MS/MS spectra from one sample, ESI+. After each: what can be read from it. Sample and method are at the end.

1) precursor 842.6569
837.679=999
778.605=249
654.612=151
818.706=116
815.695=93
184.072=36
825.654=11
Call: Ion formula probably C48H93NO8P+. A better scan would help confirm this. Some main peaks are unassigned, so the spectrum may be mixed. Retention time: 515 s.

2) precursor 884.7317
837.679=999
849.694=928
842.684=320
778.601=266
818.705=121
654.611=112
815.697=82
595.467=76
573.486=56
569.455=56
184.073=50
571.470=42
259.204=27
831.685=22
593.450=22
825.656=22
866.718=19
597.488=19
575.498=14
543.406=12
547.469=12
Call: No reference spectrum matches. Formula: undetermined. Mass differences fit H2O + NH3 to 849.694, C3H6 to 842.684. Retention time: 515 s.

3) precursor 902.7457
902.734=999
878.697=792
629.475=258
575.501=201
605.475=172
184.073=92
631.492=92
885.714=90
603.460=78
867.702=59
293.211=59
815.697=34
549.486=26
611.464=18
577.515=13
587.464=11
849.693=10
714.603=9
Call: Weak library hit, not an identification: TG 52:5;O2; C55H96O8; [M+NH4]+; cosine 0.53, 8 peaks. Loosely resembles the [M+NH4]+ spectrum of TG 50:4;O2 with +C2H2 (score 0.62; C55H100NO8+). Formula: undetermined. Retention time: 521 s.

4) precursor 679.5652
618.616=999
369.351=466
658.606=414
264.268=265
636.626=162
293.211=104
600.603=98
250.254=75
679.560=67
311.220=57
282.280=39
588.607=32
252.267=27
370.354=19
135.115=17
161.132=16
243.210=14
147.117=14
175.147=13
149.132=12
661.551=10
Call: Ion formula C45H75O4+; adduct and structure open. Another ion of the same compound would help confirm this. Some main peaks are unassigned, so the spectrum may be mixed. Retention time: 525 s.

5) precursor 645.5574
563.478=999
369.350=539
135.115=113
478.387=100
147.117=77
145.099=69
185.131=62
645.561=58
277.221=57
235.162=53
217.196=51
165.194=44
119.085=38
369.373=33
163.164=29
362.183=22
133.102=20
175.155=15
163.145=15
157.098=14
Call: Likely the lipid CE 18:4 (C45H72O2, [M+H]+). (p = 0.71). Retention time: 528 s.
Annotated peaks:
645.561 C45H73O2+ (precursor)
563.478 C39H63O2+ (C6H10 lost)
369.350 C27H45+
217.196 C16H25+
147.117 C11H15+

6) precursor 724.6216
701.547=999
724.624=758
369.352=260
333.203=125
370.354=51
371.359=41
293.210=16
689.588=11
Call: C47H82NO4+; most likely C47H78O4 as [M+NH4]+. No structure assigned. Retention time: 531 s.

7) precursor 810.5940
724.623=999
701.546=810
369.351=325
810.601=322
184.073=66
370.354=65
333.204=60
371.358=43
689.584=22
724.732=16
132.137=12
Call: Ion formula probably C46H85NO8P+. A better scan would help confirm this. (p = 0.51). Retention time: 531 s.
Annotated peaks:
810.601 C46H85NO8P+ (precursor)
701.546 C40H78O7P+
369.351 C27H45+
333.204 C20H29O4+
184.073 C5H15NO4P+

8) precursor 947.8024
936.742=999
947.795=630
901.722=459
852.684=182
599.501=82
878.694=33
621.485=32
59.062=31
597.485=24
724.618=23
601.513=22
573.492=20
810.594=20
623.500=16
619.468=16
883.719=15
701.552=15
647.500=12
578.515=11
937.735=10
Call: Ion formula probably C57H107N2O8+. Another ion of the same compound would help confirm this. Some main peaks are unassigned, so the spectrum may be mixed. Retention time: 531 s.

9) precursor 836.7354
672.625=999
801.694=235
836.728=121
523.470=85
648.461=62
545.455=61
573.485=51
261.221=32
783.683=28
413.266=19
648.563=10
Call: Ion formula probably C51H98NO7+. The call may need more than this one scan. (p = 0.53). Retention time: 538 s.
Annotated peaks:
836.728 C51H98NO7+ (precursor)
801.694 C51H93O6+ (H2O + NH3 lost)
523.470 C33H63O4+

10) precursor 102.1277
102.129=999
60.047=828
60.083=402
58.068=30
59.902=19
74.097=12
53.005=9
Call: Ion formula probably C6H16N+. Retention time: 540 s.

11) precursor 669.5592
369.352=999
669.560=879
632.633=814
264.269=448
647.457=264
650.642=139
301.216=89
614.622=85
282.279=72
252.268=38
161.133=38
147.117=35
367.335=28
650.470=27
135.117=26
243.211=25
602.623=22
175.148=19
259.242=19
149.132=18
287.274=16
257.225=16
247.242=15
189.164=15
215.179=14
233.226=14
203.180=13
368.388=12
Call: Ion formula probably C45H74NaO2+. Another ion of the same compound would help confirm this. Retention time: 541 s.

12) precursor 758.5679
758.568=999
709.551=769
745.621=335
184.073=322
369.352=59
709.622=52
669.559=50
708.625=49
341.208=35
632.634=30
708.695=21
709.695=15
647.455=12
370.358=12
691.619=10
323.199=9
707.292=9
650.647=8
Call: Ion formula C42H81NO8P+; adduct and structure open. Retention time: 542 s.

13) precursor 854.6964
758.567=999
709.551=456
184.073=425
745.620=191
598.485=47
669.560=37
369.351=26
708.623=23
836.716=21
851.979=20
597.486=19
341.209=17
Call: Ion formula probably C50H97NO7P+. A better scan would help confirm this. Retention time: 542 s.

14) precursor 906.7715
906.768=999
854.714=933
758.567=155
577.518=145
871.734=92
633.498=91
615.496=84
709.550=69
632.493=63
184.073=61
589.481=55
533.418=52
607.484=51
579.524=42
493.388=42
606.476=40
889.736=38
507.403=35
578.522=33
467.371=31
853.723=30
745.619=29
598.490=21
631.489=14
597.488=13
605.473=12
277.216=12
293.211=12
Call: Ion formula probably C55H104NO8+. A better scan would help confirm this. Retention time: 542 s.

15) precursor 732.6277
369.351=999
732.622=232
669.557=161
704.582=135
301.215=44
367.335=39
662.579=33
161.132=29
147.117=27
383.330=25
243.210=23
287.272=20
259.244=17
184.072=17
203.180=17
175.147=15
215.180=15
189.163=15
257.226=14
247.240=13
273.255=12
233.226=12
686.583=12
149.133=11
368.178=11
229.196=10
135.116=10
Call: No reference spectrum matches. Formula candidates: C42H87NO6P+ (score 0.37, explains 91%); C49H82NO3+ (score 0.31, explains 85%). Retention time: 543 s.

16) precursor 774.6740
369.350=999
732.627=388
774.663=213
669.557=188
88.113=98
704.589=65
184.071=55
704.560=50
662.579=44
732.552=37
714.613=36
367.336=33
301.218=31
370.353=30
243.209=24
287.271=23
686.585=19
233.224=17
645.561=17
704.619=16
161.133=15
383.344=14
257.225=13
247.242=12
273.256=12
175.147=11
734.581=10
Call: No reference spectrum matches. Formula: undetermined. Mass differences fit C3H6 to 732.627. By mass alone: 88.113 C5H14N+. Retention time: 543 s.

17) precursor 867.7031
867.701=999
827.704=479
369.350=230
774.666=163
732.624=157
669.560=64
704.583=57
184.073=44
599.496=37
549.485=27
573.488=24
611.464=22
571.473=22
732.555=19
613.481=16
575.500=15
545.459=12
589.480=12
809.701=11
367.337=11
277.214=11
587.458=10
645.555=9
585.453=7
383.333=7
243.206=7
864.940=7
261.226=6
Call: Ion formula probably C55H95O7+. Another ion of the same compound would help confirm this. Retention time: 543 s.

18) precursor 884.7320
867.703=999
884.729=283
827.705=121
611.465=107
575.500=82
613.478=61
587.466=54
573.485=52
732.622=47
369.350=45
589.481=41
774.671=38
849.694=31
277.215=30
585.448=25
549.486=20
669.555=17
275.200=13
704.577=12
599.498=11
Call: C55H98NO7+; most likely C55H94O7 as [M+NH4]+. No structure assigned. Likely class: Glycerolipids. (p = 0.95). Retention time: 543 s.
Annotated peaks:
884.729 C55H98NO7+ (precursor)
867.703 C55H95O7+ (NH3 lost)
827.705 C53H95O6+ (C2H3NO lost)
613.478 C39H65O5+
611.465 C39H63O5+
589.481 C37H65O5+
587.466 C37H63O5+
575.500 C37H67O4+
573.485 C37H65O4+
369.350 C27H45+

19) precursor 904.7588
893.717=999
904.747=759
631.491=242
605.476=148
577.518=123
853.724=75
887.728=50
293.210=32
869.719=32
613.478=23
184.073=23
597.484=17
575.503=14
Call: Ion formula C55H102NO8+; adduct and structure open. Retention time: 544 s.

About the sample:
Source: Homo sapiens
This injection: material: plasma
Dataset: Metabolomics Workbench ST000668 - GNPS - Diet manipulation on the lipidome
Tags: Metabolomics Workbench, ST000668, MS analysis
